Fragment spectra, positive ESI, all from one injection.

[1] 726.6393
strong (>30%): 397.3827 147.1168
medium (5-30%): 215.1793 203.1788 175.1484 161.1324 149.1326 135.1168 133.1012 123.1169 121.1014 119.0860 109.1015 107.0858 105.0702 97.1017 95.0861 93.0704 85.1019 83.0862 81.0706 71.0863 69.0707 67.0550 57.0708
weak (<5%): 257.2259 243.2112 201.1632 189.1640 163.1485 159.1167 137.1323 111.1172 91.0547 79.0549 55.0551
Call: Likely formula C47H80O4 ([M+NH4]+, ion C47H84NO4+). Confidence 0.90. tR 442 s.
Peaks:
  397.3827 C29H49+
  243.2112 C18H27+
  215.1793 C16H23+
  203.1788 C15H23+
  201.1632 C15H21+
  189.1640 C14H21+
  175.1484 C13H19+
  163.1485 C12H19+
  161.1324 C12H17+
  149.1326 C11H17+
  147.1168 C11H15+
  135.1168 C10H15+
  133.1012 C10H13+
  123.1169 C9H15+
  121.1014 C9H13+
  119.0860 C9H11+
  111.1172 C8H15+
  109.1015 C8H13+
  107.0858 C8H11+
  105.0702 C8H9+
  97.1017 C7H13+
  95.0861 C7H11+
  93.0704 C7H9+
  85.1019 C6H13+
  83.0862 C6H11+
  81.0706 C6H9+
  71.0863 C5H11+
  69.0707 C5H9+
  67.0550 C5H7+
  57.0708 C4H9+

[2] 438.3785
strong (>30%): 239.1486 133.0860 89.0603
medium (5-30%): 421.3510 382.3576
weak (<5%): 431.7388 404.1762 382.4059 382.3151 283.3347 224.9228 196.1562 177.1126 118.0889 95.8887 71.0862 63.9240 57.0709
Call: Likely formula C23H48O6 ([M+NH4]+, ion C23H52NO6+). Class: Organooxygen compounds. Confidence 0.87. tR 445 s.
Possible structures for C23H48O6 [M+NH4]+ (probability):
  2-[2-[2-[2-(2-tridecoxyethoxy)ethoxy]ethoxy]ethoxy]ethanol, CCCCCCCCCCCCCOCCOCCOCCOCCOCCO, p=0.13
  CCCCCCCCCCCC(C)OCCOCCOCCOCCOCCO (in silico), p=0.08
  CCCCCCCC(CCCCC)OCCOCCOCCOCCOCCO, p=0.03
  something else, p=0.76
Peaks:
  421.3510 C23H49O6+
  239.1486 C10H23O6+

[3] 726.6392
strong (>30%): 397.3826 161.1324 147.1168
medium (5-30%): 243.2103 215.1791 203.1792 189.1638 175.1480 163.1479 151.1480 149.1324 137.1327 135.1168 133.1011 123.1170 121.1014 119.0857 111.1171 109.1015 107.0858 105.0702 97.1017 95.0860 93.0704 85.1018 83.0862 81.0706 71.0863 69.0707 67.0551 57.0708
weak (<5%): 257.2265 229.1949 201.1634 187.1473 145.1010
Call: Likely formula C47H80O4 ([M+NH4]+, ion C47H84NO4+). Class: Steroids and steroid derivatives. Confidence 0.90. tR 445 s.
Peaks:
  397.3826 C29H49+
  257.2265 C19H29+
  243.2103 C18H27+
  229.1949 C17H25+
  215.1791 C16H23+
  203.1792 C15H23+
  201.1634 C15H21+
  189.1638 C14H21+
  187.1473 C14H19+
  175.1480 C13H19+
  163.1479 C12H19+
  161.1324 C12H17+
  151.1480 C11H19+
  149.1324 C11H17+
  147.1168 C11H15+
  145.1010 C11H13+
  137.1327 C10H17+
  135.1168 C10H15+
  133.1011 C10H13+
  123.1170 C9H15+
  121.1014 C9H13+
  119.0857 C9H11+
  111.1171 C8H15+
  109.1015 C8H13+
  107.0858 C8H11+
  105.0702 C8H9+
  97.1017 C7H13+
  95.0860 C7H11+
  93.0704 C7H9+
  85.1018 C6H13+
  83.0862 C6H11+
  81.0706 C6H9+
  71.0863 C5H11+
  69.0707 C5H9+
  67.0551 C5H7+
  57.0708 C4H9+

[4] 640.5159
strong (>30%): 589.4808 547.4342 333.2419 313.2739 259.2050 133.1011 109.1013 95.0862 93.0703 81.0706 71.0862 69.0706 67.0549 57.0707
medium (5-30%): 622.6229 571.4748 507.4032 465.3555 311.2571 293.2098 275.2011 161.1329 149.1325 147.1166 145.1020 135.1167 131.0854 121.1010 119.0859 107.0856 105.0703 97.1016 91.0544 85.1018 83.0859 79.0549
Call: Ion formula probably C37H70NO7+. Confidence 0.76. tR 443 s.
Peaks:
  547.4342 C34H59O5+
  507.4032 C31H55O5+
  465.3555 C28H49O5+
  333.2419 C21H33O3+
  313.2739 C19H37O3+
  311.2571 C19H35O3+
  293.2098 C18H29O3+
  275.2011 C18H27O2+
  259.2050 C18H27O+
  161.1329 C12H17+
  149.1325 C11H17+
  147.1166 C11H15+
  145.1020 C11H13+
  135.1167 C10H15+
  133.1011 C10H13+
  131.0854 C10H11+
  121.1010 C9H13+
  119.0859 C9H11+
  109.1013 C8H13+
  107.0856 C8H11+
  105.0703 C8H9+
  97.1016 C7H13+
  95.0862 C7H11+
  93.0703 C7H9+
  91.0544 C7H7+
  85.1018 C6H13+
  83.0859 C6H11+
  81.0706 C6H9+
  79.0549 C6H7+
  71.0862 C5H11+
  69.0706 C5H9+
  67.0549 C5H7+
  57.0707 C4H9+

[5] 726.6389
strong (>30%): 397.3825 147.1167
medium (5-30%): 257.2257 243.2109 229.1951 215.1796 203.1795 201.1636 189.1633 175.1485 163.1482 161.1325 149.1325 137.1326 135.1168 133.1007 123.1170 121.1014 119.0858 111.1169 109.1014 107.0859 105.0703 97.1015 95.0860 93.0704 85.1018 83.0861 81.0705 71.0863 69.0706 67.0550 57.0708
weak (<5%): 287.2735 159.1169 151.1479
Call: Likely formula C47H80O4 ([M+NH4]+, ion C47H84NO4+). Confidence 0.90. tR 447 s.
Peaks:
  397.3825 C29H49+
  257.2257 C19H29+
  243.2109 C18H27+
  229.1951 C17H25+
  215.1796 C16H23+
  203.1795 C15H23+
  201.1636 C15H21+
  189.1633 C14H21+
  175.1485 C13H19+
  163.1482 C12H19+
  161.1325 C12H17+
  159.1169 C12H15+
  149.1325 C11H17+
  147.1167 C11H15+
  137.1326 C10H17+
  135.1168 C10H15+
  133.1007 C10H13+
  123.1170 C9H15+
  121.1014 C9H13+
  119.0858 C9H11+
  111.1169 C8H15+
  109.1014 C8H13+
  107.0859 C8H11+
  105.0703 C8H9+
  97.1015 C7H13+
  95.0860 C7H11+
  93.0704 C7H9+
  85.1018 C6H13+
  83.0861 C6H11+
  81.0705 C6H9+
  71.0863 C5H11+
  69.0706 C5H9+
  67.0550 C5H7+
  57.0708 C4H9+

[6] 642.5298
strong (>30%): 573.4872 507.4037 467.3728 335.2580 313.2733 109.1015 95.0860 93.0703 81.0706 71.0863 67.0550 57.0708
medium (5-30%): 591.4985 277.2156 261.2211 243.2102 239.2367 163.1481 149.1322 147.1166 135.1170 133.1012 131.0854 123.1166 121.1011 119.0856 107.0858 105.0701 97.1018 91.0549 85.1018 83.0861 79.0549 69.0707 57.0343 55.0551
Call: Ion formula probably C37H72NO7+. Confidence 0.69. tR 449 s.
Peaks:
  467.3728 C28H51O5+
  335.2580 C21H35O3+
  313.2733 C19H37O3+
  277.2156 C18H29O2+
  261.2211 C18H29O+
  243.2102 C18H27+
  239.2367 C16H31O+
  163.1481 C12H19+
  149.1322 C11H17+
  147.1166 C11H15+
  135.1170 C10H15+
  133.1012 C10H13+
  131.0854 C10H11+
  123.1166 C9H15+
  121.1011 C9H13+
  119.0856 C9H11+
  109.1015 C8H13+
  107.0858 C8H11+
  105.0701 C8H9+
  97.1018 C7H13+
  95.0860 C7H11+
  93.0703 C7H9+
  91.0549 C7H7+
  85.1018 C6H13+
  83.0861 C6H11+
  81.0706 C6H9+
  79.0549 C6H7+
  71.0863 C5H11+
  69.0707 C5H9+
  67.0550 C5H7+
  57.0708 C4H9+
  57.0343 C3H5O+
  55.0551 C4H7+

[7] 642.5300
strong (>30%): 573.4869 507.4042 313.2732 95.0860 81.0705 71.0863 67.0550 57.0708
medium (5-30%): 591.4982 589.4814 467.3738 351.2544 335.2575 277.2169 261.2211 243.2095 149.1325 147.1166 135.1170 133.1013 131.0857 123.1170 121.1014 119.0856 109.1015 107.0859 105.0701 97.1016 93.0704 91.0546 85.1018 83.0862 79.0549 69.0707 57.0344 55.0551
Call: Ion formula probably C37H72NO7+. A better scan would help confirm this. Confidence 0.57. tR 446 s.
Peaks:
  589.4814 C37H65O5+
  467.3738 C28H51O5+
  351.2544 C21H35O4+
  335.2575 C21H35O3+
  313.2732 C19H37O3+
  277.2169 C18H29O2+
  261.2211 C18H29O+
  149.1325 C11H17+
  147.1166 C11H15+
  135.1170 C10H15+
  133.1013 C10H13+
  131.0857 C10H11+
  123.1170 C9H15+
  121.1014 C9H13+
  119.0856 C9H11+
  109.1015 C8H13+
  107.0859 C8H11+
  105.0701 C8H9+
  97.1016 C7H13+
  95.0860 C7H11+
  93.0704 C7H9+
  91.0546 C7H7+
  85.1018 C6H13+
  83.0862 C6H11+
  81.0705 C6H9+
  79.0549 C6H7+
  71.0863 C5H11+
  69.0707 C5H9+
  67.0550 C5H7+
  57.0708 C4H9+
  57.0344 C3H5O+
  55.0551 C4H7+

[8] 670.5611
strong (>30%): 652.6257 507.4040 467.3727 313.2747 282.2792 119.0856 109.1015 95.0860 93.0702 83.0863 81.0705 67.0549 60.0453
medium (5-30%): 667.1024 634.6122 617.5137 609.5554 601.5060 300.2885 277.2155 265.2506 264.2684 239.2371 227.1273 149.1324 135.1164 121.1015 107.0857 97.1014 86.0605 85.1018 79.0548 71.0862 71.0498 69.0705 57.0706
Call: Ion formula probably C39H76NO7+. Confidence 0.53. tR 447 s.
Peaks:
  617.5137 C39H69O5+
  601.5060 C35H69O7+
  467.3727 C28H51O5+
  313.2747 C19H37O3+
  300.2885 C18H38NO2+
  282.2792 C18H36NO+
  277.2155 C18H29O2+
  264.2684 C18H34N+
  239.2371 C16H31O+
  227.1273 C12H19O4+
  149.1324 C11H17+
  135.1164 C10H15+
  121.1015 C9H13+
  119.0856 C9H11+
  109.1015 C8H13+
  107.0857 C8H11+
  97.1014 C7H13+
  95.0860 C7H11+
  93.0702 C7H9+
  85.1018 C6H13+
  83.0863 C6H11+
  81.0705 C6H9+
  79.0548 C6H7+
  71.0862 C5H11+
  71.0498 C4H7O+
  69.0705 C5H9+
  67.0549 C5H7+
  57.0706 C4H9+

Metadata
Species: Persicaria chinensis
Instrument: Q Exactive
Preparation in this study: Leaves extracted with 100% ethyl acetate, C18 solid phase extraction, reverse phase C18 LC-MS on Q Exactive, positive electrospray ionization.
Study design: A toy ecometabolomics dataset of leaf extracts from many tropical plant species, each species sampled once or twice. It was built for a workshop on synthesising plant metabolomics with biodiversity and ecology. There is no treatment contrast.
Extract: ethyl acetate (100%)
Method: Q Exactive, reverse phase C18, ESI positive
Material: leaves
Study: sdiv ecometabolomics toydataset
